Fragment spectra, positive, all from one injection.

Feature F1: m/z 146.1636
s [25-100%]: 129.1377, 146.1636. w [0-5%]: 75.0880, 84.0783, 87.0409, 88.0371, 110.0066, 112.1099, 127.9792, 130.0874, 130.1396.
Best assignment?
Likely formula C7H19N3 ([M+H]+, ion C7H20N3+). Class: Organonitrogen compounds. Estimated probability 0.86. Retention time: 13 s.

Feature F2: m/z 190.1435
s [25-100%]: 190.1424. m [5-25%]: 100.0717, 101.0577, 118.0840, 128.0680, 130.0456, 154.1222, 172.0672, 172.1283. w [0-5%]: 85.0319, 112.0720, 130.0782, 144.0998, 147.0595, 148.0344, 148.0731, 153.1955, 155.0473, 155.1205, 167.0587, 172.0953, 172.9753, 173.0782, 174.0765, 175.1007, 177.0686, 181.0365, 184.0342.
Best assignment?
Ion formula probably C9H20NO3+. Retention time: 25 s.

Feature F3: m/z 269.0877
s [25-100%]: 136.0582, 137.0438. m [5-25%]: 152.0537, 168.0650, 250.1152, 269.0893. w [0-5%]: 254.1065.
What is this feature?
[M+H]+ of C10H12N4O5; best candidate, uncertain: Inosine, O=c1nc[nH]c2c1ncn2C1OC(CO)C(O)C1O. Estimated probability 0.69. Retention time: 27 s.
Chance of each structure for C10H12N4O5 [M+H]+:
- 0.69 Inosine, O=c1nc[nH]c2c1ncn2C1OC(CO)C(O)C1O
- 0.11 Allopurinol riboside, OCC1OC(n2ncc3c(O)ncnc32)C(O)C1O
- 0.20 none of these

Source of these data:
Organism: Homo sapiens
MS platform: maXis
This injection: clinical group: healthy; material: feces
Data set: DrugMetabolism
